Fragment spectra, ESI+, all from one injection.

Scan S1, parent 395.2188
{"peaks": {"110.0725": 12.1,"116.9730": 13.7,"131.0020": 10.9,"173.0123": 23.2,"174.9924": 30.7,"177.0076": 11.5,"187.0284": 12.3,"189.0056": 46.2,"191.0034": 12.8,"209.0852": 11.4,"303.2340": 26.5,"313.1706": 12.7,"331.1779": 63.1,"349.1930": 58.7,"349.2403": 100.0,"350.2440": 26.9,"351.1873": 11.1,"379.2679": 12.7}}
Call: No formula scored well. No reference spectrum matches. Retention 5.9 min.

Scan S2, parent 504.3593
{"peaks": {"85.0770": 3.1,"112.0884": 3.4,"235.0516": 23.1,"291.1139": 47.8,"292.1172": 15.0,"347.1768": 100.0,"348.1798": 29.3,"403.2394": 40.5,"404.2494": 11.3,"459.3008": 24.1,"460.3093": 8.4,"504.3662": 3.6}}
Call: Tentative formulas, best first: C32H46N3O2+ 0.12. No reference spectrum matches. Retention 6.1 min.

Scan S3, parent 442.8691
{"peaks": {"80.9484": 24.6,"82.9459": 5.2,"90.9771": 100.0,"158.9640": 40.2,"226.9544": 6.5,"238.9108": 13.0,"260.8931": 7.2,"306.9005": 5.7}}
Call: Likely inorganic or metal-containing ion. Retention 7.8 min.

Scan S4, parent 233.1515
{"peaks": {"83.0609": [65.1, "C4H7N2+"],"109.0764": [55.7, "C6H9N2+"],"110.0715": [71.3, "C5H8N3+"],"111.0931": 38.9,"112.0873": [59.6, "C5H10N3+"],"122.0715": [45.8, "C6H8N3+"],"124.0872": [54.1, "C6H10N3+"],"136.0884": 33.4,"148.0886": 45.0,"149.0840": 39.6,"150.0662": 100.0,"150.1023": [52.9, "C8H12N3+ (loss of C3H5N3)"],"151.0996": 63.6,"175.1002": 39.9,"188.0955": 42.1,"191.1313": 35.4,"192.1269": 38.3,"233.1521": [91.0, "C11H17N6+ (precursor)"]}}
Call: Tentative composition C11H17N6+. Another ion of the same compound would help confirm this. Retention 6.7 min.

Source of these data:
Source: Homo sapiens
Acquired on: Q Exactive
Preparation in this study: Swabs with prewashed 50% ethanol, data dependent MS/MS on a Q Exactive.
Extract: 50% ethanol swab
Material: skin or object surface swab
Project: MS Group 4 Person 4.1 through 4.4
